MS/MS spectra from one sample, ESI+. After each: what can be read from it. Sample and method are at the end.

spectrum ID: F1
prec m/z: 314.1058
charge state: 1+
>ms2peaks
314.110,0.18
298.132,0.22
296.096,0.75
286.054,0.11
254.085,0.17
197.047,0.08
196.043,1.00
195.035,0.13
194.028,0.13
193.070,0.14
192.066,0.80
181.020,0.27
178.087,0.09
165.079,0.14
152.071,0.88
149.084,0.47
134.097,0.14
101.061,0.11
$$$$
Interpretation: Mass differences fit H2O to 296.096, C2H4O2 to 254.085. Fragments with one fitting formula: 134.097 C9H12N+, 101.061 C5H9O2+. Formula candidates: C14H20NO5S+ 0.88. The first would be C14H19NO5S as [M+H]+. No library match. It comes off at 532 s.

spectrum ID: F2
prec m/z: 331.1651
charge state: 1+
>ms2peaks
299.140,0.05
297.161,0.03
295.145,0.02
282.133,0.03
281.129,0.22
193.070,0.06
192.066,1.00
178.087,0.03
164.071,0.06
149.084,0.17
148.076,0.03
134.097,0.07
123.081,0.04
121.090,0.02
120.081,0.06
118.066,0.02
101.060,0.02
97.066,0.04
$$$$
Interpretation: Fragments with one fitting formula: 134.097 C9H12N+, 120.081 C8H10N+. Formula candidates: C18H23N2O4+ 0.80. The first would be C18H22N2O4 as [M+H]+. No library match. It comes off at 541 s.

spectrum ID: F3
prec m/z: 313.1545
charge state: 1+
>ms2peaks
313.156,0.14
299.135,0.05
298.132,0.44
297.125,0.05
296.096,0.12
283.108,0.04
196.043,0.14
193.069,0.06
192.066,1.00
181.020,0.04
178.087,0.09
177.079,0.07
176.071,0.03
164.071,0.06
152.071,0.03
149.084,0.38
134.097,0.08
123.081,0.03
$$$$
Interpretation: Fragments with one fitting formula: 134.097 C9H12N+. Formula candidates: C18H21N2O3+ 0.79. The first would be C18H20N2O3 as [M+H]+. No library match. It comes off at 541 s.

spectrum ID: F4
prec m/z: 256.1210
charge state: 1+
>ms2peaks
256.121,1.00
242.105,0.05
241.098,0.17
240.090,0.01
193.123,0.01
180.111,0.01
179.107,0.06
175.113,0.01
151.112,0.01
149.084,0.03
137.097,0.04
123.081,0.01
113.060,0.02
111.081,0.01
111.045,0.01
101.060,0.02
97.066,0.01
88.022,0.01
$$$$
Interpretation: Fragments with one fitting formula: 123.081 C8H11O+, 111.081 C7H11O+. No formula scored well. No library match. It comes off at 545 s.

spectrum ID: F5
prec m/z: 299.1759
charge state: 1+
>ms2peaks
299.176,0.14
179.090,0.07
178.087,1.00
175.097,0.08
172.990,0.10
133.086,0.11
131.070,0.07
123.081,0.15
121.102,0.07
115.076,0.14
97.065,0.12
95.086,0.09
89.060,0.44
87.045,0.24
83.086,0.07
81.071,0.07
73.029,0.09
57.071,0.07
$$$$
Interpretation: Best ion formula, uncertain: C18H23N2O2+. It comes off at 579 s.

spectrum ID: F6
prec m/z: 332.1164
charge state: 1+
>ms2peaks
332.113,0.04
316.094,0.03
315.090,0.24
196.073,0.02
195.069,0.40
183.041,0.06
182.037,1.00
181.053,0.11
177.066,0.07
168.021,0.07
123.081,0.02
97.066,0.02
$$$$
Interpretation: Mass differences fit NH3 to 315.090. Formula candidates: C17H19ClN3O2+ 0.75. The first would be C17H18ClN3O2 as [M+H]+. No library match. It comes off at 590 s.

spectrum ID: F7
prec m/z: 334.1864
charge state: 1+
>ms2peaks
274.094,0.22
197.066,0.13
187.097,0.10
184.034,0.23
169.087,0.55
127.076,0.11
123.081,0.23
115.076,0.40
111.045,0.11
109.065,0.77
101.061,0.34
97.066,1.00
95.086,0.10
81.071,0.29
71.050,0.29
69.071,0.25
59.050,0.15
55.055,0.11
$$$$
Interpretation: Likely formula C15H24O7 ([M+NH4]+, ion C15H28NO7+). It comes off at 625 s.

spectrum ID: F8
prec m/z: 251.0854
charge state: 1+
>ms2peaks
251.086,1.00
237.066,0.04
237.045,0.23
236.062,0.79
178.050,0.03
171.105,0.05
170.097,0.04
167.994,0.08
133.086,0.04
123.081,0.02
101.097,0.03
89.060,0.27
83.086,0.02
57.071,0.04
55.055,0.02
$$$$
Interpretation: Likely Dansylamide, CN(C)c1cccc2c(S(N)(=O)=O)cccc12 (C12H14N2O2S, [M+H]+). Likely class: Naphthalenes. It comes off at 629 s.
Candidates for C12H14N2O2S [M+H]+, with the chance of each: Dansylamide, CN(C)c1cccc2c(S(N)(=O)=O)cccc12: 0.86; other: 0.14

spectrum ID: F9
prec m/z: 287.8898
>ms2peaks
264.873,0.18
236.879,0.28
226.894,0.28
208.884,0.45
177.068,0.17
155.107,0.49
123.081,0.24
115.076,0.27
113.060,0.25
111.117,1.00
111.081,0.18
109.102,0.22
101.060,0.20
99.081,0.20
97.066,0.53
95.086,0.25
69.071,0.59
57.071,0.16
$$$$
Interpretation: Fragments with one fitting formula: 69.071 C5H9+, 57.071 C4H9+. No formula scored well. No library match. It comes off at 631 s.

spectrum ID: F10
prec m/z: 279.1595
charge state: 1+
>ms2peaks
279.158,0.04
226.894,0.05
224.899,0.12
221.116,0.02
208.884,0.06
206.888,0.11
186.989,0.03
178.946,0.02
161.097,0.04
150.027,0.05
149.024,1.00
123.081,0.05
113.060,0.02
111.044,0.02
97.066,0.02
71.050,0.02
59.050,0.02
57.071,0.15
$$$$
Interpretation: Likely formula C16H22O4 ([M+H]+, ion C16H23O4+). Likely class: Benzene and substituted derivatives. It comes off at 633 s.
Candidates for C16H22O4 [M+H]+, with the chance of each: Diisobutyl phthalate, CC(C)COC(=O)c1ccccc1C(=O)OCC(C)C: 0.10; Dibutyl phthalate, CCCCOC(=O)c1ccccc1C(=O)OCCCC: 0.09; Octyl hydrogen phthalate, CCCCCCCCOC(=O)c1ccccc1C(=O)O: 0.05; other: 0.76

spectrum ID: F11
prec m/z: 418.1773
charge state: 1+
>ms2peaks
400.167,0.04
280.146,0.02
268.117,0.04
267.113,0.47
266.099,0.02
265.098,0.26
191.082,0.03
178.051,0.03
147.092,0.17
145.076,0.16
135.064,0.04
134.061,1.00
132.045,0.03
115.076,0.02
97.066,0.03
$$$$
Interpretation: Likely formula C24H23N3O4 ([M+H]+, ion C24H24N3O4+). It comes off at 642 s.

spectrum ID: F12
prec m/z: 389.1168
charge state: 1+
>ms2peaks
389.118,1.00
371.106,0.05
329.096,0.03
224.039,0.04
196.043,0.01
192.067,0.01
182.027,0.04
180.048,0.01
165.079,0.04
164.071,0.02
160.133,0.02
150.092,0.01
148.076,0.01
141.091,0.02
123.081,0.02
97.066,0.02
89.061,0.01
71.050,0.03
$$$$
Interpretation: Mass differences fit C2H4O2 to 329.096. Fragments with one fitting formula: 123.081 C8H11O+, 97.066 C6H9O+, 89.061 C4H9O2+, 71.050 C4H7O+. Possible markers: 89.061 (polyethylene glycol unit). Formula candidates: C11H25N4O7S2+ 0.17. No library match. It comes off at 644 s.

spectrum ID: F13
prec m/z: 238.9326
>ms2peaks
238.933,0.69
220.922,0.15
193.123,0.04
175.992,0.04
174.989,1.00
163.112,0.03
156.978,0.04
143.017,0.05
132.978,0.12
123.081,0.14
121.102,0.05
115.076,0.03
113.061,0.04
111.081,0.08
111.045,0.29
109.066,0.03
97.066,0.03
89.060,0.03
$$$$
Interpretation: Reads as inorganic or metal-containing ion. It comes off at 653 s.

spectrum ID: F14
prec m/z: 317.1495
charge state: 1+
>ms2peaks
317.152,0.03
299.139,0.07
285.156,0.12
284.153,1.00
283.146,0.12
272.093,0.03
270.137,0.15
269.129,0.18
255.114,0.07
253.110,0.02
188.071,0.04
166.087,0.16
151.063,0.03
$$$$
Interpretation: Formula candidates: C17H21N2O4+ 0.85. The first would be C17H20N2O4 as [M+H]+. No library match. It comes off at 675 s.

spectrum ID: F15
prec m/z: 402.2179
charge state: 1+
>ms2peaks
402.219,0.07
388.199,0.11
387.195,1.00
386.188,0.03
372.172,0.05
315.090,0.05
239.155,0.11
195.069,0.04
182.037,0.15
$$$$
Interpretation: Formula candidates: C25H28N3O2+ 0.72. The first would be C25H27N3O2 as [M+H]+. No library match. It comes off at 717 s.

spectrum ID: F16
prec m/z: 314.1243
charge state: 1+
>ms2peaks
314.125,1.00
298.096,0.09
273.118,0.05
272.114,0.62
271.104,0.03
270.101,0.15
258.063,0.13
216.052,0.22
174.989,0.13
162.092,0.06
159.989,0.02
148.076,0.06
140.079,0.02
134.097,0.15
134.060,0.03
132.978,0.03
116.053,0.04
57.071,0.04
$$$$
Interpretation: Mass differences fit C2H2O to 272.114, C4H8 to 258.063. Fragments with one fitting formula: 134.097 C9H12N+, 57.071 C4H9+. Formula candidates: C14H20NO7+ 0.74. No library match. It comes off at 721 s.

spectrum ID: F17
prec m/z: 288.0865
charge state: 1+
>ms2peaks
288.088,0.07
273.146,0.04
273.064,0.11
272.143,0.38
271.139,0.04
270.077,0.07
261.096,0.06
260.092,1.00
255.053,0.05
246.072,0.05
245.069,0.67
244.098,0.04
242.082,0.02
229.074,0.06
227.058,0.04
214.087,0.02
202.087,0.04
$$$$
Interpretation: Mass differences fit CO to 260.092. Best ion formula, uncertain: C15H14NO5+. This ion alone may not settle the call. It comes off at 730 s.

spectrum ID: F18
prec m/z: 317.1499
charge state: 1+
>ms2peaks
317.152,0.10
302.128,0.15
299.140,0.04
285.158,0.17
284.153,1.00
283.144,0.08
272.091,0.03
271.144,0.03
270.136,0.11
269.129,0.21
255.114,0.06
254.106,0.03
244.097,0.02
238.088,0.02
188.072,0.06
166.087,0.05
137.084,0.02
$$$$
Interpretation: Best ion formula, uncertain: C17H21N2O4+. This ion alone may not settle the call. It comes off at 745 s.

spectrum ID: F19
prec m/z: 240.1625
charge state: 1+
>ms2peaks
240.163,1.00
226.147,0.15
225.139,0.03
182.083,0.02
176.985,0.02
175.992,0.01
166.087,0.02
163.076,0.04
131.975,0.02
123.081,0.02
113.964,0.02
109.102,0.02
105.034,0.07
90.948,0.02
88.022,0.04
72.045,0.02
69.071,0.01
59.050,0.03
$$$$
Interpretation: No formula scored well. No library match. It comes off at 754 s.

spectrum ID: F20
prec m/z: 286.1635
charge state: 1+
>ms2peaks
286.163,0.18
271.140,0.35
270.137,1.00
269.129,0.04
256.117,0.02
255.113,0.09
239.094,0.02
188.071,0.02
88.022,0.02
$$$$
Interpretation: Best ion formula, uncertain: C17H21N2O2+. What was isolated is the M+1 isotope of that ion. It comes off at 756 s.

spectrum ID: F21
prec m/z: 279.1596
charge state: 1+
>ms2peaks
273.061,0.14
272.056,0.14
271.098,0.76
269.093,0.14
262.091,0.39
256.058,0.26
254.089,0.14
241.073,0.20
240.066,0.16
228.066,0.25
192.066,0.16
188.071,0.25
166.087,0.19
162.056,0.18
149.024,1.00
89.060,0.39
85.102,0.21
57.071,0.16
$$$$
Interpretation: Likely formula C16H22O4 ([M+H]+, ion C16H23O4+). Much of the strong signal is not assigned to this ion. It comes off at 756 s.

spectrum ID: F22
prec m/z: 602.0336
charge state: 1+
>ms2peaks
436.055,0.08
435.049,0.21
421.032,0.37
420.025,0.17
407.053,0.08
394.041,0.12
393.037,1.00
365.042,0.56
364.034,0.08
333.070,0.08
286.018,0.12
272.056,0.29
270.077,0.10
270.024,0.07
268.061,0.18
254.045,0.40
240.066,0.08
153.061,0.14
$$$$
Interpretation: Formula candidates: C15H24NO20S2+ 0.83. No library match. It comes off at 774 s.

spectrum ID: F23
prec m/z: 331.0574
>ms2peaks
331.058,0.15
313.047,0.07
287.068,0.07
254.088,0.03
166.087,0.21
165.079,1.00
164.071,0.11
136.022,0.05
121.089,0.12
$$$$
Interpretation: Best ion formula, uncertain: C16H15N2O2S2+. It comes off at 775 s.

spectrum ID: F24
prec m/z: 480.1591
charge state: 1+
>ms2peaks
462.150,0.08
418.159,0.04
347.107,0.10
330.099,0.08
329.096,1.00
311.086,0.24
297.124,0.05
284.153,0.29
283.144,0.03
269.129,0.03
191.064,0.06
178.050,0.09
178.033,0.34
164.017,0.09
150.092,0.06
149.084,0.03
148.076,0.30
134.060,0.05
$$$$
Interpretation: Best ion formula, uncertain: C25H26N3O5S+. It comes off at 803 s.

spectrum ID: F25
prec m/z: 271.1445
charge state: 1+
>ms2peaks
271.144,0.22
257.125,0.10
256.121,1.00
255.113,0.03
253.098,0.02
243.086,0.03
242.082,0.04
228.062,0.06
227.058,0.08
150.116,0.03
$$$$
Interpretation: Likely formula C16H18N2O2 ([M+H]+, ion C16H19N2O2+). It comes off at 829 s.
Candidates for C16H18N2O2 [M+H]+, with the chance of each: CN(C)c1ccc(N(C)c2ccc(C(=O)O)cc2)cc1 (in silico): 0.12; other: 0.88

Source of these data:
Source given for the study: environmental samples
Study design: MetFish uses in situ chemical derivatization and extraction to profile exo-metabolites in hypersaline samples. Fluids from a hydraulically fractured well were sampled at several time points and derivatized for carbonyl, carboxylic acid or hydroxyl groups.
Sample metadata: method: hydroxyl derivatization
Study: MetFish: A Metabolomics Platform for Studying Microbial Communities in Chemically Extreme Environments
